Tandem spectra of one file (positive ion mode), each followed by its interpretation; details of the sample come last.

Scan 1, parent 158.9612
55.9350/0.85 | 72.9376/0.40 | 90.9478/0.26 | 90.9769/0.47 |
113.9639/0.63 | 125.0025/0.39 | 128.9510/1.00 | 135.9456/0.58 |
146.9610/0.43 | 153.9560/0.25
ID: Reads as inorganic or metal-containing ion. Estimated probability 0.80. Observed at 0.0 min.

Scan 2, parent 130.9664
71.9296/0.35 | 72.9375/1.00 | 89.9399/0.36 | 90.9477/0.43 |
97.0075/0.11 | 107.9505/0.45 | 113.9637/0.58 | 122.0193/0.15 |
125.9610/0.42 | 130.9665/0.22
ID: Reads as inorganic or metal-containing ion. Estimated probability 0.80. Observed at 0.1 min.

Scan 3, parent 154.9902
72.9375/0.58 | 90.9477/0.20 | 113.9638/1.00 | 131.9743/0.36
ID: Reads as inorganic or metal-containing ion. Estimated probability 0.80. Observed at 0.1 min.

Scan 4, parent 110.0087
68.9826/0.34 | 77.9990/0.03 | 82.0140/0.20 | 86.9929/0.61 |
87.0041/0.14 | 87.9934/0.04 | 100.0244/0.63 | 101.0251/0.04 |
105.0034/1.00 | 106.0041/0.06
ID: Probably not a sample metabolite as such: magnesium adduct ion, MgC3H4NO2+. Estimated probability 0.96. Observed at 0.2 min.

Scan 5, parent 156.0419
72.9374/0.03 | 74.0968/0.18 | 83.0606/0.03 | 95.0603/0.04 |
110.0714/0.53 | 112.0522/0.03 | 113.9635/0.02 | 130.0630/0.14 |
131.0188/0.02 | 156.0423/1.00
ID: Reads as inorganic or metal-containing ion. A better scan would help confirm this. Estimated probability 0.77. Observed at 0.2 min.

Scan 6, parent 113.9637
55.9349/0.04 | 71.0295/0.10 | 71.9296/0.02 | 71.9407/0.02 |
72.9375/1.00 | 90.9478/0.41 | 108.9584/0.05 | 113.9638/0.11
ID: Probably not a sample metabolite as such: iron adduct ion, FeC2H4NO+. Estimated probability 0.97. Observed at 0.2 min.

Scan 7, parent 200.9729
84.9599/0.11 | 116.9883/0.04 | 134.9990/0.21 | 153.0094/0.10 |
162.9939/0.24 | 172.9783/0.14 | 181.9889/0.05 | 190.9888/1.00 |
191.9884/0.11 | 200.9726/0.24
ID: Probably not a sample metabolite as such: magnesium adduct ion, MgC8H3NO2S+. Estimated probability 0.62. Observed at 0.2 min.

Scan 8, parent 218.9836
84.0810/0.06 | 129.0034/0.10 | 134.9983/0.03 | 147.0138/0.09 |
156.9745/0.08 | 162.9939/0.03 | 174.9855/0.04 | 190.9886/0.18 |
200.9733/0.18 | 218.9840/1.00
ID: Assigned ions: 190.9886 C6H4N2NaO2S+, 162.9939 C5H4N2NaOS+, 134.9983 C4H4N2NaS+. Tentative composition C7H4N2NaO3S+. Estimated probability 0.51. Observed at 0.2 min.

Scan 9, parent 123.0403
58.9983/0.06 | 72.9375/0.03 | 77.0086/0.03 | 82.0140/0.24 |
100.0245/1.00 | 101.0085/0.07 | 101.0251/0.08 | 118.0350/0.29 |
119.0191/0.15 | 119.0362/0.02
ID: Probably not a sample metabolite as such: magnesium adduct ion, MgC4H7N2O+. Estimated probability 0.82. Observed at 0.2 min.

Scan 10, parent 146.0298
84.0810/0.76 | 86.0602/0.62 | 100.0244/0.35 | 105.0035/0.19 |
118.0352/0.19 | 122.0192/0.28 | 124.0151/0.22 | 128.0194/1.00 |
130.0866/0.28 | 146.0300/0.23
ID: Probably not a sample metabolite as such: magnesium adduct ion, MgC3H8NO4+. Estimated probability 0.67. Observed at 0.2 min.

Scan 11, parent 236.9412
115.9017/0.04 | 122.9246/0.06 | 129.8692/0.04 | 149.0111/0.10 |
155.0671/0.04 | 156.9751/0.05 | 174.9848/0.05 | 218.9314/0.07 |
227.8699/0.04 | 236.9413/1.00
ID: Reads as inorganic or metal-containing ion. Estimated probability 0.65. Observed at 0.3 min.

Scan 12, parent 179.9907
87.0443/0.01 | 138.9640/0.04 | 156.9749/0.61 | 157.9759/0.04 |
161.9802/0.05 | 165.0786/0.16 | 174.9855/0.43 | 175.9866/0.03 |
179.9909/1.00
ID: Reads as inorganic or metal-containing ion. Estimated probability 0.80. Observed at 0.3 min.

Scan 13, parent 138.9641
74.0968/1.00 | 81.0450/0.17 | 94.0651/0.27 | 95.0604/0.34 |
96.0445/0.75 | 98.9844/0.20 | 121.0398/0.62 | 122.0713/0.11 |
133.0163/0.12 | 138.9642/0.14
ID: Unassigned. Observed at 0.3 min.

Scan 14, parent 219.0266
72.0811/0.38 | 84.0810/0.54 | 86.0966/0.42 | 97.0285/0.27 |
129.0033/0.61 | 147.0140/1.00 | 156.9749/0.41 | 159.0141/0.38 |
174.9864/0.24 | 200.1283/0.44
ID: Fragments with one fitting formula: 97.0285 C5H5O2+. Observed at 0.3 min.

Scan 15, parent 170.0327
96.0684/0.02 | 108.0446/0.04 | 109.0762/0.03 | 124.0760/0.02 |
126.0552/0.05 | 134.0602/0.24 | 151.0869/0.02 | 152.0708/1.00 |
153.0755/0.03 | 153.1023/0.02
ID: Tentative composition C4H9KN3O2+. This ion alone may not settle the call. Much of the strong signal is not assigned to this ion. Observed at 0.3 min.

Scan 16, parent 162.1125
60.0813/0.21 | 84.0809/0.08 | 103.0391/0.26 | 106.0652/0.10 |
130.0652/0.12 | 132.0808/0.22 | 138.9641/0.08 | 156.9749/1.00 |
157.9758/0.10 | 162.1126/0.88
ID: Composition C7H16NO3+; not identified further. Observed at 0.3 min.

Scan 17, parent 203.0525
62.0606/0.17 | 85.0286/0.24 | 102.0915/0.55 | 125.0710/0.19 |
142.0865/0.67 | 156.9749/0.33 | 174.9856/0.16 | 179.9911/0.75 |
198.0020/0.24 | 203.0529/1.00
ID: No annotation. Observed at 0.3 min.

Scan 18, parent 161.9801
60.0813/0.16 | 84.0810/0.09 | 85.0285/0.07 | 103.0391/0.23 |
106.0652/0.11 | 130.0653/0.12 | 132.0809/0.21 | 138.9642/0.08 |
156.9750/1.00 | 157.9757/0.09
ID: Unassigned. Observed at 0.3 min.

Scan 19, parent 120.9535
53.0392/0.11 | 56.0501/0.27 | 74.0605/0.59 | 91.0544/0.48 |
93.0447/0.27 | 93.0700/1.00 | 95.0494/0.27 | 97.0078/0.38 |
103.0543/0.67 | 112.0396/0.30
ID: No annotation. Observed at 0.3 min.

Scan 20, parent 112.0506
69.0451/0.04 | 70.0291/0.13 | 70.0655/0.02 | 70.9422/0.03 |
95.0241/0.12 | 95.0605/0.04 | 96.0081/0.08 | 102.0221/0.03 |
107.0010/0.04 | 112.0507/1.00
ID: C4H6N3O+; most likely C4H5N3O as [M+H]+. No structure assigned. A better scan would help confirm this. Estimated probability 0.93. Observed at 0.4 min.
Candidates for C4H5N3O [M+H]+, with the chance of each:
Cytosine, N=c1ccnc(O)[nH]1: 34%
Isocytosine, Nc1nc(=O)cc[nH]1: 12%
1,3-dihydro-1,3,5-triazepin-2-one, O=C1NC=CN=CN1: 4%
none of these: 50%

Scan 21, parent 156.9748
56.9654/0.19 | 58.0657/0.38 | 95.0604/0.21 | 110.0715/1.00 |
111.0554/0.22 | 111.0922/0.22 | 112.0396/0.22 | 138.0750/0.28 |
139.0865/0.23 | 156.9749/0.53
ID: Unknown. Observed at 0.4 min.

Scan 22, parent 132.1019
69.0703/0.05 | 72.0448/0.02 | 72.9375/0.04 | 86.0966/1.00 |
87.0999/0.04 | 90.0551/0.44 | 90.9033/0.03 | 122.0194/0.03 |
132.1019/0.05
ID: Tentatively Leucine, CC(C)CC(N)C(=O)O or a related isomer (C6H13NO2, [M+H]+). Class: Carboxylic acids and derivatives. Estimated probability 0.55. Observed at 0.4 min.
Candidates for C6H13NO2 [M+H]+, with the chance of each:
Leucine, CC(C)CC(N)C(=O)O: 55%
Isoleucine, CCC(C)C(N)C(=O)O: 6%
none of these: 39%

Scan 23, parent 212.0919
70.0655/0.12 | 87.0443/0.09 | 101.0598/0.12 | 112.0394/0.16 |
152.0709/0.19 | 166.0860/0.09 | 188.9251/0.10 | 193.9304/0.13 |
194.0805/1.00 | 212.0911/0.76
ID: Main product ions: 194.0805 C10H12NO3+, 152.0709 C8H10NO2+, 112.0394 C5H6NO2+, 101.0598 C5H9O2+, 87.0443 C4H7O2+, 70.0655 C4H8N+. C10H14NO4+; most likely C10H13NO4 as [M+H]+. No structure assigned. Estimated probability 0.88. Observed at 0.4 min.
Candidates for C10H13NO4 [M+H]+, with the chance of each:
4-[2-formyl-5-(hydroxymethyl)pyrrol-1-yl]butanoic acid, O=Cc1ccc(CO)n1CCCC(=O)O: 31%
none of these: 69%

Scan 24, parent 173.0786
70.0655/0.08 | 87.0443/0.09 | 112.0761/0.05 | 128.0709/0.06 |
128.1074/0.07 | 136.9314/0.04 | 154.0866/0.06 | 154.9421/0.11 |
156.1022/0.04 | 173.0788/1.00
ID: Reads as inorganic or metal-containing ion. A better scan would help confirm this. Estimated probability 0.78. Observed at 0.4 min.

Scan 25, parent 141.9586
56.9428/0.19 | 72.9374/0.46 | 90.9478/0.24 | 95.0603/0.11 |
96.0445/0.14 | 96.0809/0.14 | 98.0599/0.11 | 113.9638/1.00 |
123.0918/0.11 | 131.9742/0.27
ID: Probably not a sample metabolite as such: iron adduct ion, FeC3H4NO2+. Estimated probability 0.97. Observed at 0.4 min.

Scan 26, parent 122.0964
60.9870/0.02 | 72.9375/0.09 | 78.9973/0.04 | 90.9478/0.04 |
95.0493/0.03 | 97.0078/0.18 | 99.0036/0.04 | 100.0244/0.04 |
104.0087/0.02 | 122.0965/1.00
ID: Tentative composition C8H12N+. A better scan would help confirm this. Observed at 0.5 min.

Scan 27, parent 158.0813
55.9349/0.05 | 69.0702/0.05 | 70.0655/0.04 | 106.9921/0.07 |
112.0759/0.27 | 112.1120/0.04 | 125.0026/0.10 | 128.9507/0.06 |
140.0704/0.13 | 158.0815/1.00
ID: Fragment formulas: 140.0704 C7H10NO2+, 112.0759 C6H10NO+. C7H12NO3+; most likely C7H11NO3 as [M+H]+. No structure assigned. Estimated probability 0.83. Observed at 0.5 min.

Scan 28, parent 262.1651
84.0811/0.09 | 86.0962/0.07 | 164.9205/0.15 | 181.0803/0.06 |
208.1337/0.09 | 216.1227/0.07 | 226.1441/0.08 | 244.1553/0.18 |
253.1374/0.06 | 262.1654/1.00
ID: Peaks explained: 244.1553 C12H22NO4+, 208.1337 C12H18NO2+. Tentative composition C12H24NO5+. Estimated probability 0.74. Observed at 0.5 min.
Candidates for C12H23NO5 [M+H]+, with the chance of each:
CC(O)CC(O)C1CCC2C(O)C(O)C(CO)N12: 13%
CC(O)CCC1CC(O)C2C(O)C(O)C(CO)N12: 10%
6-[bis(2-hydroxypropyl)amino]-6-oxohexanoic acid, CC(O)CN(CC(C)O)C(=O)CCCCC(=O)O: 8%
none of these: 69%

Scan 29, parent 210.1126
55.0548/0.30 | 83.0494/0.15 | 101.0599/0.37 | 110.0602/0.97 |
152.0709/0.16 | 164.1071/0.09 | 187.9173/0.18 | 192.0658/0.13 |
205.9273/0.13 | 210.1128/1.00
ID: C11H16NO3+; most likely C11H15NO3 as [M+H]+. No structure assigned. Estimated probability 0.71. Observed at 0.5 min.

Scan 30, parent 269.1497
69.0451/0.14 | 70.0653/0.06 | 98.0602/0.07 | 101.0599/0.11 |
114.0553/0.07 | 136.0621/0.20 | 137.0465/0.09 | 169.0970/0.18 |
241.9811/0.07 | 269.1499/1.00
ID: Tentative composition C13H21N2O4+. A better scan would help confirm this. Estimated probability 0.79. Observed at 0.5 min.

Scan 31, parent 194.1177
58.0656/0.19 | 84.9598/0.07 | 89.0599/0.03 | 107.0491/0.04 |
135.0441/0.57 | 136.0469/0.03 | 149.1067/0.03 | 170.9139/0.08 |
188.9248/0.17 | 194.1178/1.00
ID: [M]+ of C11H16NO2; best candidate, uncertain: (4-carboxyphenyl)methyl-trimethylazanium, C[N+](C)(C)Cc1ccc(C(=O)O)cc1. Estimated probability 0.66. Observed at 0.6 min.
Candidates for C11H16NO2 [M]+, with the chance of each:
(4-carboxyphenyl)methyl-trimethylazanium, C[N+](C)(C)Cc1ccc(C(=O)O)cc1: 66%
(3-carboxyphenyl)methyl-trimethylazanium, C[N+](C)(C)Cc1cccc(C(=O)O)c1: 3%
none of these: 31%

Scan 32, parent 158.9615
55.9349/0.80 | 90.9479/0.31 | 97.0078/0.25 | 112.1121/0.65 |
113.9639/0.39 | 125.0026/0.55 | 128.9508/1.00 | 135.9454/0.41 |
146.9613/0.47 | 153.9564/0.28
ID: Probably not a sample metabolite as such: iron adduct ion, FeC3H5NO3+. Estimated probability 0.97. Observed at 0.6 min.

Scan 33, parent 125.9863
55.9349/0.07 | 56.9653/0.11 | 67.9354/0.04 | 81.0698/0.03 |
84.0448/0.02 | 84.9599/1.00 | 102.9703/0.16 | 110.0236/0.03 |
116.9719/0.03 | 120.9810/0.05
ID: Probably not a sample metabolite as such: calcium adduct ion, CaC3H4NO2+. Estimated probability 0.65. Observed at 0.6 min.

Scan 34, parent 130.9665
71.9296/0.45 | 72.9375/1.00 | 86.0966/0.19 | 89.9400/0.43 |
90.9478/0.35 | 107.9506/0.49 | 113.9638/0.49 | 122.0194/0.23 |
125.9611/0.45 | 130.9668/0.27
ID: Probably not a sample metabolite as such: iron adduct ion, FeC2H5NO2+. Estimated probability 0.97. Observed at 0.6 min.

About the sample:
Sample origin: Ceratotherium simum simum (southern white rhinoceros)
MS platform: Q Exactive
Preparation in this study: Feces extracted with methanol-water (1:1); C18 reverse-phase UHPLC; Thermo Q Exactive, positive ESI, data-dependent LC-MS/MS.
Setting: zoo
Material: feces
Extract: methanol-water (1:1)
Sex: female
Health: healthy
Method: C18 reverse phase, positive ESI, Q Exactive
Latitude and longitude as deposited: 32.88 N, 117.23 W
Project: SD Zoo - Rhino fecal samples 2019
MassIVE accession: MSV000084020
